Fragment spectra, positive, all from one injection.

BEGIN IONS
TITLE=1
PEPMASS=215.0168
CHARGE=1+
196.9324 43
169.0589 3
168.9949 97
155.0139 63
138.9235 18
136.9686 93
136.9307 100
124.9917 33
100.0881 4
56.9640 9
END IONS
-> Likely inorganic or metal-containing ion. A better scan would help confirm this. Confidence 0.69. RT 2.0 min.

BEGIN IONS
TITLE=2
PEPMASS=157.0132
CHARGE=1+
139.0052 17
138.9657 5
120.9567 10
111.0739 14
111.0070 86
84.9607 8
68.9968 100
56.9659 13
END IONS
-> Ion formula C6H5O5+; adduct and structure open. A better scan would help confirm this. RT 2.3 min.

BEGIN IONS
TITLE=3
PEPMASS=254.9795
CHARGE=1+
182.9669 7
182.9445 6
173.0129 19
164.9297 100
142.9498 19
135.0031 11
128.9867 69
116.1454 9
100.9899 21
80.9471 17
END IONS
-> Likely inorganic or metal-containing ion. Confidence 0.80. RT 2.0 min.

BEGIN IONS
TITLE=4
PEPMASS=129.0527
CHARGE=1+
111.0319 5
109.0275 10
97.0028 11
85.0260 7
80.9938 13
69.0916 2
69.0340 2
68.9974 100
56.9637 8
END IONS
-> Best ion formula, uncertain: C4H10NaO3+. Another ion of the same compound would help confirm this. RT 2.3 min.

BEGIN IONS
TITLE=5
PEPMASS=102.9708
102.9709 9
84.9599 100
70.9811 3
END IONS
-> Likely inorganic or metal-containing ion. Confidence 0.80. RT 2.1 min.

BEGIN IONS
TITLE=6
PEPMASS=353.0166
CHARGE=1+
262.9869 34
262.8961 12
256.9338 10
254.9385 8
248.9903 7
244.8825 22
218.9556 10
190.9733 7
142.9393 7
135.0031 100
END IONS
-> Likely inorganic or metal-containing ion. Confidence 0.80. RT 2.0 min.

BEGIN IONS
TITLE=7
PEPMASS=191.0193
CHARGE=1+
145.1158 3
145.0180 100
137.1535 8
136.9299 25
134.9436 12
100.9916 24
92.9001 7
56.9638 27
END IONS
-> Best ion formula, uncertain: C6H7O7+. A better scan would help confirm this. Some main peaks are unassigned, so the spectrum may be mixed. RT 2.3 min.

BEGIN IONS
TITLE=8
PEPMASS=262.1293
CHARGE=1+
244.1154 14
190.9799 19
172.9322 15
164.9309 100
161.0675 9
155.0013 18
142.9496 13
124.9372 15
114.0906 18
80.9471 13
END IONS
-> Best ion formula, uncertain: C11H20NO6+. A better scan would help confirm this. Some main peaks are unassigned, so the spectrum may be mixed. RT 2.0 min.

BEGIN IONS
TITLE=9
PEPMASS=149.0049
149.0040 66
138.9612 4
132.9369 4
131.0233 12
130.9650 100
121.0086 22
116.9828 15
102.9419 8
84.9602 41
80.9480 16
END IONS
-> Likely inorganic or metal-containing ion. Confidence 0.80. RT 2.2 min.

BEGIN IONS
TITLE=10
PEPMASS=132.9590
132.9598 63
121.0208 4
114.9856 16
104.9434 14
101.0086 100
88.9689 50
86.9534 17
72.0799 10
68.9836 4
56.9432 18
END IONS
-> Likely inorganic or metal-containing ion. A better scan would help confirm this. Confidence 0.78. RT 2.2 min.

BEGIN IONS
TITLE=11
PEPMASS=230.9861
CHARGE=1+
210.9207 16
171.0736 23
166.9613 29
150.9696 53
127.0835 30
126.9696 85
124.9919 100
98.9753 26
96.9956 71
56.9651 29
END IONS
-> Likely inorganic or metal-containing ion. A better scan would help confirm this. Confidence 0.77. RT 2.3 min.

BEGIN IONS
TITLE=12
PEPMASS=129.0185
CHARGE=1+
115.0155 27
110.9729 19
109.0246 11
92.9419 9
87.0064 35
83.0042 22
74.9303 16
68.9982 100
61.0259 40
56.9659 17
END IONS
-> Best ion formula, uncertain: C5H5O4+. A better scan would help confirm this. Some main peaks are unassigned, so the spectrum may be mixed. RT 2.3 min.

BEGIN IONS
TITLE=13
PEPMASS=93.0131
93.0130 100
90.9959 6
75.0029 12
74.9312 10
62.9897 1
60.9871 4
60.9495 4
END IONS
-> Likely inorganic or metal-containing ion. A better scan would help confirm this. Confidence 0.78. RT 2.1 min.

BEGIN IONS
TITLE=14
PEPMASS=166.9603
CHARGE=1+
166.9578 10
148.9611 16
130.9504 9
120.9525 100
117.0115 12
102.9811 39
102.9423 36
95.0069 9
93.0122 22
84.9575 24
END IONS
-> Likely inorganic or metal-containing ion. Confidence 0.65. RT 2.2 min.

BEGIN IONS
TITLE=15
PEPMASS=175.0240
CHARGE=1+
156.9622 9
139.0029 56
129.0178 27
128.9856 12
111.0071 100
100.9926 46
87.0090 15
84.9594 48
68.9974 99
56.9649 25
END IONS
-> Best ion formula, uncertain: C6H7O6+. A better scan would help confirm this. RT 2.3 min.

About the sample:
Sample origin: Mus musculus
MS platform: 6545 Q-TOF LC/MS
Preparation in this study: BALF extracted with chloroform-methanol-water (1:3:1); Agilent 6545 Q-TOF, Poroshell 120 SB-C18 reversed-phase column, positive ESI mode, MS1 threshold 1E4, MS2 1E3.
Extract: chloroform-methanol-water (1:3:1)
Health: ARDS
Material: bronchoalveolar lavage fluid
Latitude and longitude as deposited: 40.00 N, 83.02 W
Treatment: ARDS, LPS
Study: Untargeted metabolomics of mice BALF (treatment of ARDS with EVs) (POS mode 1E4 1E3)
